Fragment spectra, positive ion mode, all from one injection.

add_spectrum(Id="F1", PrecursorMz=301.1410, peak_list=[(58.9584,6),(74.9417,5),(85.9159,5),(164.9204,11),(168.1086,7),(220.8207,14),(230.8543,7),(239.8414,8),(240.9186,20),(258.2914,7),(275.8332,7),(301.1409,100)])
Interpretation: Best ion formula, uncertain: C16H22NaO4+. Retention time: 4.4 min.

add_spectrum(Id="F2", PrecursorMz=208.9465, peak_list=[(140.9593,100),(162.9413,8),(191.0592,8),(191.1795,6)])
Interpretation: Likely inorganic or metal-containing ion. Confidence 0.80. Retention time: 4.5 min.

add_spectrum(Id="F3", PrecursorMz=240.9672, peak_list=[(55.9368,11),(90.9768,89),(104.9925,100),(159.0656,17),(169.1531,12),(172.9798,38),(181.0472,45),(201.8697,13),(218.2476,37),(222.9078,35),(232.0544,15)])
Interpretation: Probably not a sample metabolite as such: salt cluster ion, C4H5O6Na4+. Confidence 0.97. Retention time: 4.6 min.

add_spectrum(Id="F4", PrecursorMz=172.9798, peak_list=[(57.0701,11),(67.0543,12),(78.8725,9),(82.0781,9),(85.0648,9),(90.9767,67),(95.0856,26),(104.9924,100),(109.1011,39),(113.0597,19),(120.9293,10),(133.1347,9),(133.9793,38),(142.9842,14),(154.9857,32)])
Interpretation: Probably not a sample metabolite as such: salt cluster ion, C3H4O4Na3+. Confidence 0.94. Retention time: 4.6 min.

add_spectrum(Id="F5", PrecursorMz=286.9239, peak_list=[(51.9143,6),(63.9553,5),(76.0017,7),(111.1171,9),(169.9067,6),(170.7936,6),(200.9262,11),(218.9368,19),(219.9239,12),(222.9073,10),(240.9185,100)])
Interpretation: Likely inorganic or metal-containing ion. Confidence 0.80. Retention time: 4.6 min.

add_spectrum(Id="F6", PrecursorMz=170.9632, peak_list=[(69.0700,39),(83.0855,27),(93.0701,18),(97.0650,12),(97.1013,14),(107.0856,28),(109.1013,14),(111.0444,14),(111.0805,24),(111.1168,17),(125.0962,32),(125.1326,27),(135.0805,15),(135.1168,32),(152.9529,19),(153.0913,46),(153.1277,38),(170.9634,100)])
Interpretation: Precursor loses H2O to 152.9529. Formula: undetermined. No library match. Retention time: 4.7 min.

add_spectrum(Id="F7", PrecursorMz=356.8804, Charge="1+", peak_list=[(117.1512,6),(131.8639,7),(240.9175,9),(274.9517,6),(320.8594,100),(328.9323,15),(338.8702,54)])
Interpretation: Precursor loses H2O to 338.8702, 2 H2O to 320.8594. Formula: undetermined. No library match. Retention time: 4.8 min.

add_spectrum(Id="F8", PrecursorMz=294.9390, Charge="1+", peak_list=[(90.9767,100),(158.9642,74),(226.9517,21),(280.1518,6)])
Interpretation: Likely inorganic or metal-containing ion. Confidence 0.80. Retention time: 4.8 min.

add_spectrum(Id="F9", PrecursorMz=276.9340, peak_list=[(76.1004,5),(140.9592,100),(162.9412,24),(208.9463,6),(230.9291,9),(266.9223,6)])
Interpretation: Likely inorganic or metal-containing ion. Confidence 0.80. Retention time: 4.8 min.

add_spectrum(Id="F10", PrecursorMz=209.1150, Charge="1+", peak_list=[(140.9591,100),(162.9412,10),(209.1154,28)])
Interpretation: Best ion formula, uncertain: C10H18NaO3+. This ion alone may not settle the call. Some main peaks are unassigned, so the spectrum may be mixed. Retention time: 4.9 min.

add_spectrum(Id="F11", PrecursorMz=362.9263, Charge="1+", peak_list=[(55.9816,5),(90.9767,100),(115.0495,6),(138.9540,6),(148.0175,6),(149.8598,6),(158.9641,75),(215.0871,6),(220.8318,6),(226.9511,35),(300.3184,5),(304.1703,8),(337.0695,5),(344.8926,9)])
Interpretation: Likely inorganic or metal-containing ion. Confidence 0.80. Retention time: 4.9 min.

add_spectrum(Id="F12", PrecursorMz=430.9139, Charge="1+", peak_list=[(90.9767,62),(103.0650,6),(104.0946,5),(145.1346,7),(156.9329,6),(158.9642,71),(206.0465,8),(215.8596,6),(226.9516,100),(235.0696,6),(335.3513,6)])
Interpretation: Likely inorganic or metal-containing ion. Confidence 0.80. Retention time: 4.9 min.

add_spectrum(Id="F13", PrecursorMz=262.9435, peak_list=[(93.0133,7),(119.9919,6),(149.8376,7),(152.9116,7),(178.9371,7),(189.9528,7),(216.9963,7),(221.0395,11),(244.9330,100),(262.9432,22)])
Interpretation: Likely inorganic or metal-containing ion. Confidence 0.65. Retention time: 4.9 min.

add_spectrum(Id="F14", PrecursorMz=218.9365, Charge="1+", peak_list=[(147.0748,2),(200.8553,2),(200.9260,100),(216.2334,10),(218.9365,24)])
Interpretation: Likely inorganic or metal-containing ion. Confidence 0.65. Retention time: 5.2 min.

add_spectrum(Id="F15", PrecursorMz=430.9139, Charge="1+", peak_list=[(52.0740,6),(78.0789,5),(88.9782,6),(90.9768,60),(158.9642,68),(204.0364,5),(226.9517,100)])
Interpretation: Likely inorganic or metal-containing ion. Confidence 0.80. Retention time: 5.3 min.

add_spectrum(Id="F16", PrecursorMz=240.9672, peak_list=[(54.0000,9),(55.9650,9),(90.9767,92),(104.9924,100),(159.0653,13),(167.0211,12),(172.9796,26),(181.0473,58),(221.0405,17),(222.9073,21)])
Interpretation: Probably not a sample metabolite as such: salt cluster ion, C4H5O6Na4+. Confidence 0.97. Retention time: 5.3 min.

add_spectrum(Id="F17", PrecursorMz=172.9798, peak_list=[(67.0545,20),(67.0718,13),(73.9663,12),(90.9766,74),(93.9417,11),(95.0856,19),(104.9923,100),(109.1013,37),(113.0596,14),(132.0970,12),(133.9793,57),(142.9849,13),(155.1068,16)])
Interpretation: Probably not a sample metabolite as such: salt cluster ion, C3H4O4Na3+. Confidence 0.94. Retention time: 5.3 min.

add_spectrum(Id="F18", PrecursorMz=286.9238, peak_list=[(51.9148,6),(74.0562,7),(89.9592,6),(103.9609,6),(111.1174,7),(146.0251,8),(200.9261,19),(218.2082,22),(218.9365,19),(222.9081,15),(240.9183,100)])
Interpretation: Likely inorganic or metal-containing ion. Confidence 0.80. Retention time: 5.3 min.

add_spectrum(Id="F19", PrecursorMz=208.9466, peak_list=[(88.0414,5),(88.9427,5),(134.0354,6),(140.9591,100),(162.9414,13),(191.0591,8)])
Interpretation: Likely inorganic or metal-containing ion. Confidence 0.80. Retention time: 5.4 min.

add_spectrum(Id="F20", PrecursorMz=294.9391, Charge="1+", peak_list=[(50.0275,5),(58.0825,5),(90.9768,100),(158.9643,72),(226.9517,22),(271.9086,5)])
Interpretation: Likely inorganic or metal-containing ion. Confidence 0.80. Retention time: 5.5 min.

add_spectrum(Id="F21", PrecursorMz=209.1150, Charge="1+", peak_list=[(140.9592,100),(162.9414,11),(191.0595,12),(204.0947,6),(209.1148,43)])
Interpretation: Best ion formula, uncertain: C10H18NaO3+. This ion alone may not settle the call. Some main peaks are unassigned, so the spectrum may be mixed. Retention time: 5.6 min.

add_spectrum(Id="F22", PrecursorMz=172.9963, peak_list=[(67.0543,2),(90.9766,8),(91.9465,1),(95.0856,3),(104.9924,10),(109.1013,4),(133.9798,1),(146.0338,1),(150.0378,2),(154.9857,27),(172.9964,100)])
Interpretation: Precursor loses H2O to 154.9857. Formula: undetermined. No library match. Retention time: 5.8 min.

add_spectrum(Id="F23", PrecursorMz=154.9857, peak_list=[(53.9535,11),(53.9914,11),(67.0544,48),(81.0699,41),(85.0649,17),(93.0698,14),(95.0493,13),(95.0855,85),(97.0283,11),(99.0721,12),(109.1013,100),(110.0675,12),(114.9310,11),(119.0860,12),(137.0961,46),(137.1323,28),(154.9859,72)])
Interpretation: Formula: undetermined. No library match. Retention time: 5.8 min.

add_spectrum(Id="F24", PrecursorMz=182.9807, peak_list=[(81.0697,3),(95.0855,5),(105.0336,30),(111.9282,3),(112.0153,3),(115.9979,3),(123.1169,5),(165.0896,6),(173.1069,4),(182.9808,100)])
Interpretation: Formula: undetermined. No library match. Retention time: 5.8 min.

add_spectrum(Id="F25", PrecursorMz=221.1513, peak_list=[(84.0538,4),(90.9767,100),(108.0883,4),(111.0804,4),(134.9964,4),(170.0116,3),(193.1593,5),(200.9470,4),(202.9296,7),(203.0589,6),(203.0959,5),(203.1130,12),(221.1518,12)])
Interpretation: Ion formula C12H22NaO2+; adduct and structure open. This ion alone may not settle the call. Some main peaks are unassigned, so the spectrum may be mixed. Retention time: 5.8 min.

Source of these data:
MS platform: Q Exactive HF
Run type: blank
Method: positive mode LC-MS/MS, Q Exactive HF
Study: DOM Interlab-LCMS 2021 - Lab24
Repository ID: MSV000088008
